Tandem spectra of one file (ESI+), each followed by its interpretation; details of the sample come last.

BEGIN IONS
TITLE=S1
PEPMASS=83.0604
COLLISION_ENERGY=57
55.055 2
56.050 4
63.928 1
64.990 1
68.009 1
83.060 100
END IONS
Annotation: Mass differences fit HCN to 56.050. C4H7N2+; most likely C4H6N2 as [M+H]+. No structure assigned. Retention time: 122 s.

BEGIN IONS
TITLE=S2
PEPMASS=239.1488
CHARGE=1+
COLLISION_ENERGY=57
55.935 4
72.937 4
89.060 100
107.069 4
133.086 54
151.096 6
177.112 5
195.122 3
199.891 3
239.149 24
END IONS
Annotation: Fragment formulas: 177.112 C8H17O4+, 151.096 C6H15O4+, 133.086 C6H13O3+, 89.060 C4H9O2+. Likely pentaethylene glycol, OCCOCCOCCOCCOCCO (C10H22O6, [M+H]+). Class: Organooxygen compounds. Retention time: 105 s.
Possible structures for C10H22O6 [M+H]+ (probability): 89% pentaethylene glycol, OCCOCCOCCOCCOCCO; 11% none of these

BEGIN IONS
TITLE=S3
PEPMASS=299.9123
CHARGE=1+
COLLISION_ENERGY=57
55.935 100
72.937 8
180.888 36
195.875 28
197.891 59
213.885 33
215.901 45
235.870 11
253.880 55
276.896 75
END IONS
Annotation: Reads as inorganic or metal-containing ion. Retention time: 116 s.

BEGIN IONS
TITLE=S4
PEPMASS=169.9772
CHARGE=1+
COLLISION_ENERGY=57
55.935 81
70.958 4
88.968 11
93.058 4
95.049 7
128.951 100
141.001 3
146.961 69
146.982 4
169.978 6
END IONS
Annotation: Reads as inorganic or metal-containing ion. Retention time: 115 s.

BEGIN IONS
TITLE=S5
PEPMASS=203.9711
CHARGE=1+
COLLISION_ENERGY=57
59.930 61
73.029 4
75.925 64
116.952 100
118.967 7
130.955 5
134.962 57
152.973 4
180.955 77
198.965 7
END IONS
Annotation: Reads as inorganic or metal-containing ion. Retention time: 114 s.

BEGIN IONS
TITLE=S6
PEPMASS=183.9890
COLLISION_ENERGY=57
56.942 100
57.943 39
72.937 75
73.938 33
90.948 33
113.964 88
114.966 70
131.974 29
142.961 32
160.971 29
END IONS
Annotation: Reads as inorganic or metal-containing ion. Retention time: 135 s.

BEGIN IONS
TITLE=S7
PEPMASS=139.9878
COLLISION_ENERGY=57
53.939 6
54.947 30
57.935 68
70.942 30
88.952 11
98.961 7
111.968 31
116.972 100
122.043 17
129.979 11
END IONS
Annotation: Reads as inorganic or metal-containing ion. Retention time: 104 s.

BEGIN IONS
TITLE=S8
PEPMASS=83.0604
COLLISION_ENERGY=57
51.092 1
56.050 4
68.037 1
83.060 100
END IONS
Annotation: Mass differences fit HCN to 56.050. C4H7N2+; most likely C4H6N2 as [M+H]+. No structure assigned. This scan alone may not settle the call. Retention time: 131 s.
Possible structures for C4H6N2 [M+H]+ (probability): 23% Fomepizole, Cc1cn[nH]c1; 4% 4-methylimidazole, Cc1cnc[nH]1; 4% N-methylpyrazole, Cn1cccn1; 69% none of these

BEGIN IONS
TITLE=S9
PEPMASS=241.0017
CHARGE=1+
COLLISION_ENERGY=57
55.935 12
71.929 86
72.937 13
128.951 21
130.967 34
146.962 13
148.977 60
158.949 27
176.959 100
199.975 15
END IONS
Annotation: Reads as inorganic or metal-containing ion. Retention time: 121 s.

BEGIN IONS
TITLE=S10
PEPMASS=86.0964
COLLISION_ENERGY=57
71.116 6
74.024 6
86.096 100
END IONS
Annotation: Ion formula C5H12N+; adduct and structure open. This scan alone may not settle the call. Retention time: 99 s.

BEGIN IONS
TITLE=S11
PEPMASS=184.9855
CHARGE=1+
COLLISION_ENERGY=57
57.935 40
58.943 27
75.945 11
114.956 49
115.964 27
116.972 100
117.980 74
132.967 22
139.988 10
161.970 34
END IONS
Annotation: Reads as inorganic or metal-containing ion. Retention time: 111 s.

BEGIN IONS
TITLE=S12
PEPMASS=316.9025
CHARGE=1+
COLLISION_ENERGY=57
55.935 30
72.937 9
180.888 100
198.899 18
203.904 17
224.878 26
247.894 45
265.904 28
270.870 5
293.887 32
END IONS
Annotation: Reads as inorganic or metal-containing ion. Retention time: 115 s.

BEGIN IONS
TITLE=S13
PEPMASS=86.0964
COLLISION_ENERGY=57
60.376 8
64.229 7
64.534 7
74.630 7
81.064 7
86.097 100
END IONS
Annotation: Ion formula C5H12N+; adduct and structure open. This scan alone may not settle the call. Retention time: 103 s.

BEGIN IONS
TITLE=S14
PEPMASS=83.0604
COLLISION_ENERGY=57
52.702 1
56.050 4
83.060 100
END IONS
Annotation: Mass differences fit HCN to 56.050. C4H7N2+; most likely C4H6N2 as [M+H]+. No structure assigned. This scan alone may not settle the call. Retention time: 136 s.
Possible structures for C4H6N2 [M+H]+ (probability): 35% Fomepizole, Cc1cn[nH]c1; 10% 1-Methylimidazole, Cn1ccnc1; 4% 4-methylimidazole, Cc1cnc[nH]1; 51% none of these

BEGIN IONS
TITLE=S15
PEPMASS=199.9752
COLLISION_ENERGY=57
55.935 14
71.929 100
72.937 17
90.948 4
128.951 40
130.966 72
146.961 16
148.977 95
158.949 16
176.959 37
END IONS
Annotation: Reads as inorganic or metal-containing ion. Retention time: 115 s.

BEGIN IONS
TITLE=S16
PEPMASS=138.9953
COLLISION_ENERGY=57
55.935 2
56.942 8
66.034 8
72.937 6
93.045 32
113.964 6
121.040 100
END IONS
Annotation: No confident formula. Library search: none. The spectrum may be mixed. Retention time: 104 s.

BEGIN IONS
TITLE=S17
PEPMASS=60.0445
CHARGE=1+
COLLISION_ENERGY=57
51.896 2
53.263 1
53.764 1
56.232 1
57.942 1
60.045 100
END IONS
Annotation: Ion formula C2H6NO+; adduct and structure open. Possibly formed in the source. Retention time: 134 s.

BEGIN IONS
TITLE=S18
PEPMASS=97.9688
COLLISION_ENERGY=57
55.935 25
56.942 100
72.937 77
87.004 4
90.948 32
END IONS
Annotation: Reads as inorganic or metal-containing ion. Retention time: 137 s.

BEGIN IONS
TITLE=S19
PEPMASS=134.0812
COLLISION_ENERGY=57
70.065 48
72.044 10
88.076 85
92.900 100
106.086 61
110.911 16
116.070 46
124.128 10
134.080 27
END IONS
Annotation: Mass differences fit H2O to 116.070, CO to 106.086, CH2O2 to 88.076, CH2O2 + H2O to 70.065. Peaks explained: 116.070 C5H10NO2+, 106.086 C4H12NO2+, 88.076 C4H10NO+, 72.044 C3H6NO+, 70.065 C4H8N+. Ion formula C5H12NO3+; adduct and structure open. Class: Carboxylic acids and derivatives. Retention time: 130 s.

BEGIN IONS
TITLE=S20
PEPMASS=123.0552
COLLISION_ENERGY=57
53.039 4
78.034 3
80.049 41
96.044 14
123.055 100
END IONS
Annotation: Mass differences fit HCN to 96.044, HNCO to 80.049. Likely Nicotinamide, NC(=O)c1cccnc1 (C6H6N2O, [M+H]+). Class: Pyridines and derivatives. Retention time: 113 s.
Possible structures for C6H6N2O [M+H]+ (probability): 89% Nicotinamide, NC(=O)c1cccnc1; 11% none of these

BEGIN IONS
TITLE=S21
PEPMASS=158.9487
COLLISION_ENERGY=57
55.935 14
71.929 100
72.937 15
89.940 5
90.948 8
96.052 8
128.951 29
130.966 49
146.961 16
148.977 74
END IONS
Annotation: Reads as inorganic or metal-containing ion. Retention time: 114 s.

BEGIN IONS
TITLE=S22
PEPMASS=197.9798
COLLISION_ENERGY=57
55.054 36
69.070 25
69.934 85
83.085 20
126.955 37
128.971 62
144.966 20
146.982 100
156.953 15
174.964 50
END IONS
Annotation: No confident formula. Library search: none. The spectrum may be mixed. Retention time: 116 s.

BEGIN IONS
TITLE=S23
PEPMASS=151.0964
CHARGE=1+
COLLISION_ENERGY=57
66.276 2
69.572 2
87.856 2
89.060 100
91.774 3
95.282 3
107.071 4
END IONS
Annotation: Fragment formulas: 107.071 C4H11O3+, 89.060 C4H9O2+. Likely Triethylene glycol, OCCOCCOCCO (C6H14O4, [M+H]+). Class: Organooxygen compounds. Retention time: 105 s.
Possible structures for C6H14O4 [M+H]+ (probability): 81% Triethylene glycol, OCCOCCOCCO; 19% none of these

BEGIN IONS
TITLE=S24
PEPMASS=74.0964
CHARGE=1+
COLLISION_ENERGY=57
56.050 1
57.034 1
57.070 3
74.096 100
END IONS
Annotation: Mass differences fit NH3 to 57.070. Ion formula C4H12N+; adduct and structure open. Class: Organonitrogen compounds. Possibly formed in the source. Retention time: 100 s.

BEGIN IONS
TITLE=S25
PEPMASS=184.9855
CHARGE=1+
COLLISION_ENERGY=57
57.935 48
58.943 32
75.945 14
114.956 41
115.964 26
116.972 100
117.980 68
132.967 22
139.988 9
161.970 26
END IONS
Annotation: Reads as inorganic or metal-containing ion. Retention time: 139 s.

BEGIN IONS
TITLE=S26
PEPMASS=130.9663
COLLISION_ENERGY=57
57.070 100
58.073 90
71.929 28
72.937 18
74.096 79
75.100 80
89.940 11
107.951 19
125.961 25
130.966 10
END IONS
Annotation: Reads as inorganic or metal-containing ion. This scan alone may not settle the call. The spectrum may be mixed. Retention time: 116 s.

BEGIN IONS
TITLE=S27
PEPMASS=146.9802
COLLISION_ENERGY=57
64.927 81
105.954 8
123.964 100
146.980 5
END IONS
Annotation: Reads as inorganic or metal-containing ion. Retention time: 134 s.

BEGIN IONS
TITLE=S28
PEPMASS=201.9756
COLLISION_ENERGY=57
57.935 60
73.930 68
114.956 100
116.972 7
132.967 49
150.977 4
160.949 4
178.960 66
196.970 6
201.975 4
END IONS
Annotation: Reads as inorganic or metal-containing ion. Retention time: 112 s.

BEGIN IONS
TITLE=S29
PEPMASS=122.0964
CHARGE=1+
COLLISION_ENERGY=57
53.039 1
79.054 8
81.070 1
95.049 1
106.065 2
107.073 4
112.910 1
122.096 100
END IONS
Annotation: Assigned ions: 106.065 C7H8N+, 81.070 C6H9+, 79.054 C6H7+, 53.039 C4H5+. Tentatively 2,4,6-Trimethylpyridine, Cc1cc(C)nc(C)c1 (C8H11N, [M+H]+). Class: Pyridines and derivatives. Retention time: 115 s.
Possible structures for C8H11N [M+H]+ (probability): 51% 2,4,6-Trimethylpyridine, Cc1cc(C)nc(C)c1; 6% 2,3,6-trimethylpyridine, Cc1ccc(C)c(C)n1; 43% none of these

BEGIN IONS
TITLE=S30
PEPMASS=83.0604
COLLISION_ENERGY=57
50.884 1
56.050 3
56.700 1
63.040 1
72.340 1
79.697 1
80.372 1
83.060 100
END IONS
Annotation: Mass differences fit HCN to 56.050. Ion formula C4H7N2+; adduct and structure open. This scan alone may not settle the call. Retention time: 127 s.

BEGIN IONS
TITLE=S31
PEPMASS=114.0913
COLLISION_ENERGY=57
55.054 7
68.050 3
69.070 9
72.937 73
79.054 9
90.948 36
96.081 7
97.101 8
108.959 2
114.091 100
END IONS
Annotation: Assigned ions: 79.054 C6H7+, 69.070 C5H9+, 55.054 C4H7+. Ion formula C6H12NO+; adduct and structure open. Much of the strong signal is not assigned to this ion. The spectrum may be mixed. Retention time: 123 s.

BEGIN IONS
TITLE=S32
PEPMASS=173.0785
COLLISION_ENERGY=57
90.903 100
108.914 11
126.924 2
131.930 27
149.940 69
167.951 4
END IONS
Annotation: Tentative composition C6H14NaO4+. Much of the strong signal is not assigned to this ion. The spectrum may be mixed. Retention time: 99 s.

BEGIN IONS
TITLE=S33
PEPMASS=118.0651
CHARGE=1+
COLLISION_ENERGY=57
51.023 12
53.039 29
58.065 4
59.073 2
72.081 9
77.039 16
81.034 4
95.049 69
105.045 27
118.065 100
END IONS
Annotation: Fragments: 77.039 C6H5+, 53.039 C4H5+. Ion formula C8H8N+; adduct and structure open. Retention time: 109 s.

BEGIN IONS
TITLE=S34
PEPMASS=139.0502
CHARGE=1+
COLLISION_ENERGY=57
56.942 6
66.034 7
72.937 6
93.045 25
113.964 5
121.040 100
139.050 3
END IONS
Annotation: Mass differences fit H2O to 121.040, CH2O2 to 93.045. Peaks explained: 121.040 C6H5N2O+, 93.045 C5H5N2+, 66.034 C4H4N+. [M+H]+ of C6H6N2O2; probably Urocanic acid, O=C(O)C=Cc1cnc[nH]1 or a near isomer. Class: Azoles. Retention time: 104 s.
Possible structures for C6H6N2O2 [M+H]+ (probability): 39% Urocanic acid, O=C(O)C=Cc1cnc[nH]1; 61% none of these

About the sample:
Instrument: Thermo Q Exactive HF hybrid Orbitrap
Study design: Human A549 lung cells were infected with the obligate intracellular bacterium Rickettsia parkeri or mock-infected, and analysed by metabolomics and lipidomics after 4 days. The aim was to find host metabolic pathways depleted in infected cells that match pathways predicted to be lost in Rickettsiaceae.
This injection: run type: blank
Data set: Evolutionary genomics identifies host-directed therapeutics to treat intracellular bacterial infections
